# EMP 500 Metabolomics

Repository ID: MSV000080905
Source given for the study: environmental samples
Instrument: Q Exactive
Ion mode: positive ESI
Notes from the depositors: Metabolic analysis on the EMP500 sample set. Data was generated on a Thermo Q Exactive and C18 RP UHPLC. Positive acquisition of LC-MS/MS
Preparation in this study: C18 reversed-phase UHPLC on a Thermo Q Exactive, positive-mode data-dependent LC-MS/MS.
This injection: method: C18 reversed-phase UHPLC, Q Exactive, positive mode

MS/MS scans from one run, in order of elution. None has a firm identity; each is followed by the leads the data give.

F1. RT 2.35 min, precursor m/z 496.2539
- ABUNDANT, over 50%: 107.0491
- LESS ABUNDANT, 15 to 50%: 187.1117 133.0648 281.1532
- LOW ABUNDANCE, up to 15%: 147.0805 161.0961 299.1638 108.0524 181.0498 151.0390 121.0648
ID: [M+NH4]+ of C25H34O9; a weak lead is OCC1OC(OC(CCc2ccc(O)cc2)CC(O)CCc2ccc(O)cc2)C(O)C(O)C1O or something close to it.
Annotated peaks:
- 107.0491 = C7H7O+
- 133.0648 = C9H9O+
- 147.0805 = C10H11O+
- 161.0961 = C11H13O+
- 181.0498 = C9H9O4+
- 187.1117 = C13H15O+
- 299.1638 = C19H23O3+
Chance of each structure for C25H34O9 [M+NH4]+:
- OCC1OC(OC(CCc2ccc(O)cc2)CC(O)CCc2ccc(O)cc2)C(O)C(O)C1O: 0.51
- OCC1OC(OC(CCc2ccc(O)cc2)C(O)CCCc2ccc(O)cc2)C(O)C(O)C1O: 0.06
- none of these: 0.43

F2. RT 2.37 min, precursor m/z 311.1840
- ABUNDANT, over 50%: 209.1173 125.0598 89.0598 311.1822
- LESS ABUNDANT, 15 to 50%: 73.0287 125.0961 107.0856 95.0855 123.0804 99.0441 293.1744 133.0859 93.0699 121.1012
ID: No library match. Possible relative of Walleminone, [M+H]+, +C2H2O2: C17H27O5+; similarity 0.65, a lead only. Formula candidates: C17H27O5+ 0.89. If C17H27O5+: fragment formulas: 293.1744 C17H25O4+, 209.1173 C12H17O3+, 125.0961 C8H13O+, 125.0598 C7H9O2+, 123.0804 C8H11O+, 121.1012 C9H13+, 107.0856 C8H11+, 99.0441 C5H7O2+, 95.0855 C7H11+, 93.0699 C7H9+, 73.0287 C3H5O2+. Mass differences fit H2O to 293.1744.

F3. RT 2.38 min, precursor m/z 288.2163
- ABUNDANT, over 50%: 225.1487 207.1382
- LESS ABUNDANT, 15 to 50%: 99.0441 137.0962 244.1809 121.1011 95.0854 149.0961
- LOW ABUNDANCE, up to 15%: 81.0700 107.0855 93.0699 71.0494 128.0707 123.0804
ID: C15H30NO4+; most likely C15H26O4 as [M+NH4]+. No structure assigned.
Annotated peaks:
- 71.0494 = C4H7O+
- 81.0700 = C6H9+
- 93.0699 = C7H9+
- 95.0854 = C7H11+
- 99.0441 = C5H7O2+
- 107.0855 = C8H11+
- 121.1011 = C9H13+
- 123.0804 = C8H11O+
- 137.0962 = C9H13O+
- 149.0961 = C10H13O+
- 207.1382 = C13H19O2+
- 225.1487 = C13H21O3+

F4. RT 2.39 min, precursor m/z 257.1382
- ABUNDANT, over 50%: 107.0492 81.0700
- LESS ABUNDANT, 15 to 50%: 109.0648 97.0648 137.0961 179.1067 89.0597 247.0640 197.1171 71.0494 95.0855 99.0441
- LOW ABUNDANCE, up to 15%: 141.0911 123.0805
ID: The ion is C13H21O5+. A better scan would help confirm this.
Annotated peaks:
- 71.0494 = C4H7O+
- 81.0700 = C6H9+
- 89.0597 = C4H9O2+
- 95.0855 = C7H11+
- 97.0648 = C6H9O+
- 99.0441 = C5H7O2+
- 107.0492 = C7H7O+
- 109.0648 = C7H9O+
- 123.0805 = C8H11O+
- 137.0961 = C9H13O+
- 141.0911 = C8H13O2+
- 179.1067 = C11H15O2+
- 197.1171 = C11H17O3+

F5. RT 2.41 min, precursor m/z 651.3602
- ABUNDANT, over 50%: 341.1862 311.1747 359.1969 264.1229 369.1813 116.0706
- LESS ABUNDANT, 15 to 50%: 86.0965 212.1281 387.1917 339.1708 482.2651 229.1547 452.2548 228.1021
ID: Tentative composition C32H51N4O10+.
Annotated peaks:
- 86.0965 = C5H12N+
- 116.0706 = C5H10NO2+
- 212.1281 = C11H18NO3+
- 228.1021 = C14H14NO2+
- 229.1547 = C11H21N2O3+
- 264.1229 = C14H18NO4+
- 311.1747 = C19H23N2O2+
- 339.1708 = C20H23N2O3+
- 341.1862 = C20H25N2O3+
- 359.1969 = C20H27N2O4+
- 369.1813 = C21H25N2O4+
- 387.1917 = C21H27N2O5+
- 452.2548 = C28H36O5+•
- 482.2651 = C29H38O6+•

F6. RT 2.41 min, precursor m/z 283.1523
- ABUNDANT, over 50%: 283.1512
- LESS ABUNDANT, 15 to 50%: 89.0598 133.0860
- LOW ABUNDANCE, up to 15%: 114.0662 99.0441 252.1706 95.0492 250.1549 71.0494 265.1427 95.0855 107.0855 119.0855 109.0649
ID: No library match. Formula: undetermined. Mass differences fit H2O to 265.1427. Fragments with one fitting formula: 133.0860 C6H13O3+, 119.0855 C9H11+, 109.0649 C7H9O+, 107.0855 C8H11+, 99.0441 C5H7O2+, 95.0855 C7H11+, 95.0492 C6H7O+, 89.0598 C4H9O2+, 71.0494 C4H7O+. Commonly read as 133.0860 (polyethylene glycol unit), 89.0598 (polyethylene glycol unit), though other structures fit.

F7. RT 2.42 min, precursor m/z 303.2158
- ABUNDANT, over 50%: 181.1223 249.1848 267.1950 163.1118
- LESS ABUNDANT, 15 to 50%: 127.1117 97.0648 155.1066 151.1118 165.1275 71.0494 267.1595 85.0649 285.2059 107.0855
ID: C16H31O5+; most likely C16H30O5 as [M+H]+. No structure assigned.
Annotated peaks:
- 71.0494 = C4H7O+
- 85.0649 = C5H9O+
- 97.0648 = C6H9O+
- 107.0855 = C8H11+
- 127.1117 = C8H15O+
- 151.1118 = C10H15O+
- 155.1066 = C9H15O2+
- 163.1118 = C11H15O+
- 165.1275 = C11H17O+
- 249.1848 = C16H25O2+
- 267.1950 = C16H27O3+
- 285.2059 = C16H29O4+

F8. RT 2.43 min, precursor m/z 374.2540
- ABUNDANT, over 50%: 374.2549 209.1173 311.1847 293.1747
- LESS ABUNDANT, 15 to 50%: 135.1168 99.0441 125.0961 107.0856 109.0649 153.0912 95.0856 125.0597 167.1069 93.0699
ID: C19H36NO6+; most likely C19H32O6 as [M+NH4]+. No structure assigned.
Annotated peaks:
- 93.0699 = C7H9+
- 95.0856 = C7H11+
- 99.0441 = C5H7O2+
- 107.0856 = C8H11+
- 109.0649 = C7H9O+
- 125.0597 = C7H9O2+
- 125.0961 = C8H13O+
- 135.1168 = C10H15+
- 153.0912 = C9H13O2+
- 167.1069 = C10H15O2+
- 293.1747 = C17H25O4+
- 311.1847 = C17H27O5+
- 374.2549 = precursor

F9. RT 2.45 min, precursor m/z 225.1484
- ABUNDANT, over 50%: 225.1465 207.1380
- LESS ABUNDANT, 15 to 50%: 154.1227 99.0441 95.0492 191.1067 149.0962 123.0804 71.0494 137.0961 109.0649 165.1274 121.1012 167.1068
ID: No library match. Formula: undetermined. Mass differences fit H2O to 207.1380, C2H4O2 to 165.1274. Fragments with one fitting formula: 154.1227 C9H16NO+, 149.0962 C10H13O+, 137.0961 C9H13O+, 123.0804 C8H11O+, 121.1012 C9H13+, 109.0649 C7H9O+, 99.0441 C5H7O2+, 95.0492 C6H7O+, 71.0494 C4H7O+.

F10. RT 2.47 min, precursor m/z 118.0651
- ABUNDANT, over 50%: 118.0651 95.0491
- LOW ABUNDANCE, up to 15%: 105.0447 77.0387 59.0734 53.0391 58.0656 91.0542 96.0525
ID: Tentative composition C8H8N+.

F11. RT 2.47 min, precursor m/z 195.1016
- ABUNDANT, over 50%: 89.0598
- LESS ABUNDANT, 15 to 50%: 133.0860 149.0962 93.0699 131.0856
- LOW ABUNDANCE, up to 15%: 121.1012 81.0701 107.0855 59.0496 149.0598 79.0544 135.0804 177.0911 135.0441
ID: The ion is C11H15O3+. A better scan would help confirm this.
Annotated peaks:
- 59.0496 = C3H7O+
- 79.0544 = C6H7+
- 81.0701 = C6H9+
- 93.0699 = C7H9+
- 107.0855 = C8H11+
- 121.1012 = C9H13+
- 131.0856 = C10H11+
- 135.0441 = C8H7O2+
- 135.0804 = C9H11O+
- 149.0598 = C9H9O2+
- 149.0962 = C10H13O+
- 177.0911 = C11H13O2+

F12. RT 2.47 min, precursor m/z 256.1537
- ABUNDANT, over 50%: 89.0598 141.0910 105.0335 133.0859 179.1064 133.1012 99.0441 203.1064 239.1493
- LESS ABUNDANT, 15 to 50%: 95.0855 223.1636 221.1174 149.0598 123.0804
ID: C13H22NO4+; most likely C13H18O4 as [M+NH4]+. No structure assigned. A better scan would help confirm this.
Annotated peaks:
- 89.0598 = C4H9O2+
- 95.0855 = C7H11+
- 99.0441 = C5H7O2+
- 105.0335 = C7H5O+
- 123.0804 = C8H11O+
- 133.0859 = C6H13O3+
- 133.1012 = C10H13+
- 141.0910 = C8H13O2+
- 179.1064 = C11H15O2+
- 203.1064 = C13H15O2+
- 221.1174 = C13H17O3+

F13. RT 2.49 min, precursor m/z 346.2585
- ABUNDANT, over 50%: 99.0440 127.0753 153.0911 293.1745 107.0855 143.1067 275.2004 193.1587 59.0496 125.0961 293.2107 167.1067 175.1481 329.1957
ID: C18H36NO5+; most likely C18H32O5 as [M+NH4]+. No structure assigned.
Annotated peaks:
- 59.0496 = C3H7O+
- 99.0440 = C5H7O2+
- 107.0855 = C8H11+
- 125.0961 = C8H13O+
- 127.0753 = C7H11O2+
- 143.1067 = C8H15O2+
- 153.0911 = C9H13O2+
- 167.1067 = C10H15O2+
- 175.1481 = C13H19+
- 275.2004 = C18H27O2+
- 293.2107 = C18H29O3+

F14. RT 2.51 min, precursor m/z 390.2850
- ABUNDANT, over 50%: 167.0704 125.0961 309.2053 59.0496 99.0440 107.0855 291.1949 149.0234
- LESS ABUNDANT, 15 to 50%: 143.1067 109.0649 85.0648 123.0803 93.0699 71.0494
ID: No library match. Formula candidates: C20H40NO6+ 0.84. If C20H40NO6+: main product ions: 309.2053 C18H29O4+, 291.1949 C18H27O3+, 167.0704 C9H11O3+, 149.0234 C8H5O3+, 143.1067 C8H15O2+, 125.0961 C8H13O+, 123.0803 C8H11O+, 109.0649 C7H9O+, 107.0855 C8H11+, 99.0440 C5H7O2+, 93.0699 C7H9+, 85.0648 C5H9O+, 71.0494 C4H7O+, 59.0496 C3H7O+.

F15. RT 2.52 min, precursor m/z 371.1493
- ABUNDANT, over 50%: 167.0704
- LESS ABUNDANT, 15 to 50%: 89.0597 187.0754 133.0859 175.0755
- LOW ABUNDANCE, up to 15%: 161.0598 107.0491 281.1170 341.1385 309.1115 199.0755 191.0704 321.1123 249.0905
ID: C21H23O6+; most likely C21H22O6 as [M+H]+. No structure assigned.
Annotated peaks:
- 107.0491 = C7H7O+
- 161.0598 = C10H9O2+
- 167.0704 = C9H11O3+
- 175.0755 = C11H11O2+
- 187.0754 = C12H11O2+
- 191.0704 = C11H11O3+
- 199.0755 = C13H11O2+
- 249.0905 = C17H13O2+
- 281.1170 = C18H17O3+
- 309.1115 = C19H17O4+
- 321.1123 = C20H17O4+
- 341.1385 = C20H21O5+

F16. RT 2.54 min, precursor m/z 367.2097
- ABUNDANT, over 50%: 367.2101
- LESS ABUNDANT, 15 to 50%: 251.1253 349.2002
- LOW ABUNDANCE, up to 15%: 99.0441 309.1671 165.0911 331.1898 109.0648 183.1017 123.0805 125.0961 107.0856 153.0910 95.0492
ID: C18H32NaO6+; most likely C18H32O6 as [M+Na]+. No structure assigned. Another ion of the same compound would help confirm this.
Annotated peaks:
- 95.0492 = C6H7O+
- 99.0441 = C5H7O2+
- 107.0856 = C8H11+
- 109.0648 = C7H9O+
- 123.0805 = C8H11O+
- 125.0961 = C8H13O+
- 153.0910 = C9H13O2+
- 165.0911 = C10H13O2+
- 183.1017 = C10H15O3+
- 251.1253 = C12H20NaO4+
- 309.1671 = C15H26NaO5+
- 349.2002 = C18H30NaO5+
- 367.2101 = precursor

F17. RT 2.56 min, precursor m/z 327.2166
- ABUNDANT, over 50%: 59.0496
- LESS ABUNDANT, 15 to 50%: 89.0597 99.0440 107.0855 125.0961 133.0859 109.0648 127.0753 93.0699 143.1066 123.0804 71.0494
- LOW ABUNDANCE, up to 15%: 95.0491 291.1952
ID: C18H31O5+; most likely C18H30O5 as [M+H]+. No structure assigned.
Annotated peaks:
- 59.0496 = C3H7O+
- 71.0494 = C4H7O+
- 93.0699 = C7H9+
- 95.0491 = C6H7O+
- 99.0440 = C5H7O2+
- 107.0855 = C8H11+
- 109.0648 = C7H9O+
- 123.0804 = C8H11O+
- 125.0961 = C8H13O+
- 127.0753 = C7H11O2+
- 143.1066 = C8H15O2+
- 291.1952 = C18H27O3+

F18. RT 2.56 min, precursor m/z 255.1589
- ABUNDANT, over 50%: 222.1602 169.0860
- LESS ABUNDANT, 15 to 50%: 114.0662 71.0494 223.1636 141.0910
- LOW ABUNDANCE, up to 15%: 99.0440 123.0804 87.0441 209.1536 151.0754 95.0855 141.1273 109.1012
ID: Tentative composition C14H23O4+.
Annotated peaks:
- 71.0494 = C4H7O+
- 87.0441 = C4H7O2+
- 95.0855 = C7H11+
- 99.0440 = C5H7O2+
- 109.1012 = C8H13+
- 123.0804 = C8H11O+
- 141.0910 = C8H13O2+
- 141.1273 = C9H17O+
- 151.0754 = C9H11O2+
- 169.0860 = C9H13O3+
- 209.1536 = C13H21O2+
Chance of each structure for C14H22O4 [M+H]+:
- merulin A, CC1(C)CCC(=O)C2(C)OOC3CC12CCC3O: 0.14
- C=C1C(=O)OC(CCCCCCCC)C1C(=O)O: 0.03
- 3,3-dimethyl-1,5-dioxacyclotetradec-9-ene-6,13-dione, CC1(C)COCC(=O)CCC=CCCC(=O)OC1: 0.03
- none of these: 0.80

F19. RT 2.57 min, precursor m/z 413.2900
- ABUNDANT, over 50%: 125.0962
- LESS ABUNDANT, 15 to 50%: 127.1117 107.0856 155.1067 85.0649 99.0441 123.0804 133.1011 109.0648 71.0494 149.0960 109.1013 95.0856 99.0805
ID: Tentative composition C23H41O6+.
Annotated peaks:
- 71.0494 = C4H7O+
- 85.0649 = C5H9O+
- 95.0856 = C7H11+
- 99.0441 = C5H7O2+
- 99.0805 = C6H11O+
- 107.0856 = C8H11+
- 109.0648 = C7H9O+
- 109.1013 = C8H13+
- 123.0804 = C8H11O+
- 125.0962 = C8H13O+
- 127.1117 = C8H15O+
- 133.1011 = C10H13+
- 149.0960 = C10H13O+
- 155.1067 = C9H15O2+

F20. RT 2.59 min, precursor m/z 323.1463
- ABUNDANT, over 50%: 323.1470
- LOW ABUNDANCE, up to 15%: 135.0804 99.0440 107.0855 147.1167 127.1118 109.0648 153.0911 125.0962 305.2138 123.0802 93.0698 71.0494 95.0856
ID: Tentative composition C15H24NaO6+. Another ion of the same compound would help confirm this.
Annotated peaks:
- 71.0494 = C4H7O+
- 93.0698 = C7H9+
- 95.0856 = C7H11+
- 99.0440 = C5H7O2+
- 107.0855 = C8H11+
- 109.0648 = C7H9O+
- 123.0802 = C8H11O+
- 125.0962 = C8H13O+
- 127.1118 = C8H15O+
- 135.0804 = C9H11O+
- 147.1167 = C11H15+
- 153.0911 = C9H13O2+
- 323.1470 = precursor

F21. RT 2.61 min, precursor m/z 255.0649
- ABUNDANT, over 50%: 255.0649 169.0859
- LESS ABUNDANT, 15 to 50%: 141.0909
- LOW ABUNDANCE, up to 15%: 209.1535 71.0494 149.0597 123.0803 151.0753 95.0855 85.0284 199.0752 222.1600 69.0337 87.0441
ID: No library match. Formula: undetermined. Fragments with one fitting formula: 85.0284 C4H5O2+, 71.0494 C4H7O+.

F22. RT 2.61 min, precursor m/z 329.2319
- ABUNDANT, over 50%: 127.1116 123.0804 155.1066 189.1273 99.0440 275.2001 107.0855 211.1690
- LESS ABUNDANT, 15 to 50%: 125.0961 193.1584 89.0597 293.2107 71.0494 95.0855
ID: C18H33O5+; most likely C18H32O5 as [M+H]+. No structure assigned.
Annotated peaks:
- 71.0494 = C4H7O+
- 95.0855 = C7H11+
- 99.0440 = C5H7O2+
- 107.0855 = C8H11+
- 123.0804 = C8H11O+
- 125.0961 = C8H13O+
- 127.1116 = C8H15O+
- 155.1066 = C9H15O2+
- 193.1584 = C13H21O+
- 211.1690 = C13H23O2+
- 275.2001 = C18H27O2+
- 293.2107 = C18H29O3+

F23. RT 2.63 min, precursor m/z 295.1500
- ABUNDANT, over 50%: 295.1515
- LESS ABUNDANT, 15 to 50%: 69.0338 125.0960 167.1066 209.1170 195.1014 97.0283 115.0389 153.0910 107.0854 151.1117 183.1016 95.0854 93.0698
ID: Tentative composition C14H24NaO5+. Another ion of the same compound would help confirm this.
Annotated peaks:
- 69.0338 = C4H5O+
- 93.0698 = C7H9+
- 95.0854 = C7H11+
- 97.0283 = C5H5O2+
- 107.0854 = C8H11+
- 115.0389 = C5H7O3+
- 125.0960 = C8H13O+
- 151.1117 = C10H15O+
- 153.0910 = C9H13O2+
- 167.1066 = C10H15O2+
- 183.1016 = C10H15O3+
- 195.1014 = C11H15O3+
- 209.1170 = C12H17O3+
- 295.1515 = precursor

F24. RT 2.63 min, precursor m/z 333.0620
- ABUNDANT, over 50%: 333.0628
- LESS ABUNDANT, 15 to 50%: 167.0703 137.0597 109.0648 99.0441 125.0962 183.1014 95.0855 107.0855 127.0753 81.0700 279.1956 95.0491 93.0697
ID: Likely Sulfadimethoxine, COc1cc(NS(=O)(=O)c2ccc(N)cc2)nc(OC)n1 or a close isomer (C12H14N4O4S, [M+Na]+). Another ion of the same compound would help confirm this.
Annotated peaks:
- 81.0700 = C6H9+
- 93.0697 = C7H9+
- 95.0491 = C6H7O+
- 95.0855 = C7H11+
- 99.0441 = C5H7O2+
- 107.0855 = C8H11+
- 109.0648 = C7H9O+
- 125.0962 = C8H13O+
- 127.0753 = C7H11O2+
- 137.0597 = C8H9O2+
- 167.0703 = C9H11O3+
- 183.1014 = C11H14NNa+•
- 333.0628 = precursor

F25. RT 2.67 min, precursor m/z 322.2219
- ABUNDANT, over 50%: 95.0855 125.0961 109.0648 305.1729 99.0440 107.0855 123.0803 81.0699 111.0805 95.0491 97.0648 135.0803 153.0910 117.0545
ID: Tentative composition C15H32NO6+.
Annotated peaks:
- 81.0699 = C6H9+
- 95.0491 = C6H7O+
- 95.0855 = C7H11+
- 97.0648 = C6H9O+
- 99.0440 = C5H7O2+
- 107.0855 = C8H11+
- 109.0648 = C7H9O+
- 111.0805 = C7H11O+
- 117.0545 = C5H9O3+
- 123.0803 = C8H11O+
- 125.0961 = C8H13O+
- 135.0803 = C9H11O+
- 153.0910 = C9H13O2+

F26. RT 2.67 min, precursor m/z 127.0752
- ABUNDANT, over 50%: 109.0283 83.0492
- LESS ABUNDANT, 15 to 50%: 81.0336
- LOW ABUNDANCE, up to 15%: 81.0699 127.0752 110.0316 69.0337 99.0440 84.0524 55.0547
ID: The ion is C7H11O2+.
Annotated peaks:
- 69.0337 = C4H5O+
- 81.0336 = C5H5O+
- 81.0699 = C6H9+
- 83.0492 = C5H7O+
- 127.0752 = precursor
Chance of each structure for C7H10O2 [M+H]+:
- 2-(Ethoxymethyl)furan, CCOCc1ccco1: 0.36
- 2-(3,4-dihydro-2H-pyran-4-yl)acetaldehyde, O=CCC1C=COCC1: 0.04
- none of these: 0.60

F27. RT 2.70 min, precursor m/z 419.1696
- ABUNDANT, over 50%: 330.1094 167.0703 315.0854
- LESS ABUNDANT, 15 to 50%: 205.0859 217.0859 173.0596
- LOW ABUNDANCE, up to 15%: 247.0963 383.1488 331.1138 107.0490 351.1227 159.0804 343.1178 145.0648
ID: [M+H]+ of C22H26O8; best candidate, uncertain: syringaresinol, COc1cc(C2OCC3C(c4cc(OC)c(O)c(OC)c4)OCC23)cc(OC)c1O.
Annotated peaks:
- 107.0490 = C7H7O+
- 145.0648 = C10H9O+
- 159.0804 = C11H11O+
- 167.0703 = C9H11O3+
- 173.0596 = C11H9O2+
- 205.0859 = C12H13O3+
- 217.0859 = C13H13O3+
- 247.0963 = C14H15O4+
- 315.0854 = C17H15O6+
- 330.1094 = C18H18O6+•
- 343.1178 = C19H19O6+
- 351.1227 = C21H19O5+
- 383.1488 = C22H23O6+
Chance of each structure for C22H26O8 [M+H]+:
- syringaresinol, COc1cc(C2OCC3C(c4cc(OC)c(O)c(OC)c4)OCC23)cc(OC)c1O: 0.66
- none of these: 0.34

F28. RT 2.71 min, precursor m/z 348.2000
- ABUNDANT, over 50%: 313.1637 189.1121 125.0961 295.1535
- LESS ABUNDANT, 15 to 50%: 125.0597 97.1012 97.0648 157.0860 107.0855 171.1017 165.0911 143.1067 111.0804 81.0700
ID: Tentative composition C16H30NO7+.
Annotated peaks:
- 81.0700 = C6H9+
- 97.0648 = C6H9O+
- 97.1012 = C7H13+
- 107.0855 = C8H11+
- 111.0804 = C7H11O+
- 125.0597 = C7H9O2+
- 125.0961 = C8H13O+
- 143.1067 = C8H15O2+
- 157.0860 = C8H13O3+
- 165.0911 = C10H13O2+
- 171.1017 = C9H15O3+
- 189.1121 = C9H17O4+
- 295.1535 = C16H23O5+
- 313.1637 = C16H25O6+

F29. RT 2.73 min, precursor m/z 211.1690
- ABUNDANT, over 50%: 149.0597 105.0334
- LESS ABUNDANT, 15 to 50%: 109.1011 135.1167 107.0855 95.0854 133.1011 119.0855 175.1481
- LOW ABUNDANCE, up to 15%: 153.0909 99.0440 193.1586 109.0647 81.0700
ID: C13H23O2+; most likely C13H22O2 as [M+H]+. No structure assigned.
Annotated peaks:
- 81.0700 = C6H9+
- 95.0854 = C7H11+
- 99.0440 = C5H7O2+
- 107.0855 = C8H11+
- 109.0647 = C7H9O+
- 109.1011 = C8H13+
- 133.1011 = C10H13+
- 135.1167 = C10H15+
- 153.0909 = C9H13O2+
- 175.1481 = C13H19+
- 193.1586 = C13H21O+
